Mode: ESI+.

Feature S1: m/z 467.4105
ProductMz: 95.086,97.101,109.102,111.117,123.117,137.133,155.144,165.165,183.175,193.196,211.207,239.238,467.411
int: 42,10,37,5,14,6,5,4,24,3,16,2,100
assignment: C7H11+,C7H13+,C8H13+,C8H15+,C9H15+,C10H17+,C10H19O+,C12H21+,C12H23O+,C14H25+,C14H27O+,C16H31O+,C29H55O4+ (precursor)
Call: Best ion formula, uncertain: C29H55O4+. Likely class: Glycerolipids. Elutes at 25.2 min.

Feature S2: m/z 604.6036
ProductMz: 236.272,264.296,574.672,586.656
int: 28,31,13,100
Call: Best ion formula, uncertain: C40H78NO2+. A better scan would help confirm this. Much of the strong signal is not assigned to this ion. Elutes at 24.7 min.

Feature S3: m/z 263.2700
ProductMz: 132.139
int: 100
assignment: C7H18NO+
Call: Best ion formula, uncertain: C14H35N2O2+. Elutes at 25.9 min.

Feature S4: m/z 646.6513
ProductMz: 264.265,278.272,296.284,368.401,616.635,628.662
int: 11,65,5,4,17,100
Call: Best ion formula, uncertain: C43H84NO2+. A better scan would help confirm this. Much of the strong signal is not assigned to this ion. Elutes at 25.5 min.

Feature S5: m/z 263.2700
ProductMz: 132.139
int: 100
assignment: C7H18NO+
Call: Best ion formula, uncertain: C14H35N2O2+. Elutes at 25.6 min.

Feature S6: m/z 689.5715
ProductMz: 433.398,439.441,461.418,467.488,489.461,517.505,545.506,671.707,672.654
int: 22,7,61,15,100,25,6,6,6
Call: Composition C41H78NaO6+; not identified further. A better scan would help confirm this. Elutes at 25.3 min.

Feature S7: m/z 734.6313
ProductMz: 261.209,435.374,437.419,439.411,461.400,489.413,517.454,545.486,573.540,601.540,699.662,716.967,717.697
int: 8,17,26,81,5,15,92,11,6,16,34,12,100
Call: Best ion formula, uncertain: C45H84NO6+. A better scan would help confirm this. Elutes at 24.9 min.

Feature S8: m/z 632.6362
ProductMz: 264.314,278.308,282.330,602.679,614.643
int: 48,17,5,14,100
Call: Likely inorganic or metal-containing ion. Elutes at 25.2 min.

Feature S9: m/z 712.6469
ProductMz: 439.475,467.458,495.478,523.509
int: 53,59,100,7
assignment: -,-,C32H63O3+,C34H67O3+
Call: Best ion formula, uncertain: C43H86NO6+. Elutes at 25.9 min.

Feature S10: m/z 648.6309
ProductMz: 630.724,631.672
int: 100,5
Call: Best ion formula, uncertain: C42H82NO3+. Another ion of the same compound would help confirm this. Much of the strong signal is not assigned to this ion. Elutes at 24.6 min.

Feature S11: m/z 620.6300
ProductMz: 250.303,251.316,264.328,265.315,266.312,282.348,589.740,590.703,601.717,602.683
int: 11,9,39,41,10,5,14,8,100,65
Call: Likely inorganic or metal-containing ion. A better scan would help confirm this. Elutes at 25.0 min.

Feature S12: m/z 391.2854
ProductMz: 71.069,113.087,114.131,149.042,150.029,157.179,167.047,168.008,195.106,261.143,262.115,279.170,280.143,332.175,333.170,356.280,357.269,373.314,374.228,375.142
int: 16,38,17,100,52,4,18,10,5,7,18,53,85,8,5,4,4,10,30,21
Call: Best ion formula, uncertain: C24H39O4+. A better scan would help confirm this. Much of the strong signal is not assigned to this ion. Elutes at 25.7 min.

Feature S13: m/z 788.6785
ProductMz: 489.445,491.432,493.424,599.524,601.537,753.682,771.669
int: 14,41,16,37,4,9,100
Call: Best ion formula, uncertain: C49H90NO6+. A better scan would help confirm this. Elutes at 25.6 min.

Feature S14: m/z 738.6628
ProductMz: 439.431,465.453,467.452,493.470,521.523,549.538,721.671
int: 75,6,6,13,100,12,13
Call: Composition C45H88NO6+; not identified further. A better scan would help confirm this. Much of the strong signal is not assigned to this ion. Elutes at 26.0 min.

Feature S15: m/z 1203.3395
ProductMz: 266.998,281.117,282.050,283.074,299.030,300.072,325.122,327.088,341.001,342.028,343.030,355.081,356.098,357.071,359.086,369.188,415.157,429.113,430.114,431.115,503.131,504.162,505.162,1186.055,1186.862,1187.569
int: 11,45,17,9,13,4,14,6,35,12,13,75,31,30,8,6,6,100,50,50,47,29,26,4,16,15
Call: Likely siloxane background ion. A better scan would help confirm this. Elutes at 25.8 min.

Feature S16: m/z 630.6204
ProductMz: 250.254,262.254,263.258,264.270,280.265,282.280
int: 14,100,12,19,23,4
assignment: C17H32N+,C18H32N+,-,C18H34N+,C18H34NO+,C18H36NO+
Call: A weak lead: Cer 42:2;O2, C42H81NO3, [M+H-H2O]+. Elutes at 24.6 min.

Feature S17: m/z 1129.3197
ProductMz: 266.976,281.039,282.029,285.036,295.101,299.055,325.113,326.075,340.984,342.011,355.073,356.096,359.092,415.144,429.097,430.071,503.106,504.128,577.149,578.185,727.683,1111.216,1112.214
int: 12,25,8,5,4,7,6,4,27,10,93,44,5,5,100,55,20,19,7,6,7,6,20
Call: Likely siloxane background ion. A better scan would help confirm this. Elutes at 25.5 min.

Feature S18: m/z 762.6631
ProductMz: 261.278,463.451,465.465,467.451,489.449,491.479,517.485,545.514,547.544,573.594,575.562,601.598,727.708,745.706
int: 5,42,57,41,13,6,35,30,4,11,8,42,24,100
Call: Composition C47H88NO6+; not identified further. A better scan would help confirm this. Elutes at 25.5 min.

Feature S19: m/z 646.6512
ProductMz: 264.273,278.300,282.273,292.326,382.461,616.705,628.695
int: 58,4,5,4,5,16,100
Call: Composition C43H84NO2+; not identified further. A better scan would help confirm this. Much of the strong signal is not assigned to this ion. Elutes at 25.7 min.

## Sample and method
Instrument: LTQ Velos ETD
Preparation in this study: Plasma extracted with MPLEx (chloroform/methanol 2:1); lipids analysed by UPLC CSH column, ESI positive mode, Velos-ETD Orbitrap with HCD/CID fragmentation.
Run type: pooled QC
Method: LC-MS/MS lipidomics, positive mode
Title: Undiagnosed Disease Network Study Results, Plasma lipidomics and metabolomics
Tags: metabolomics, lipidomics, rare disease, undiagnosed diseases, plasma
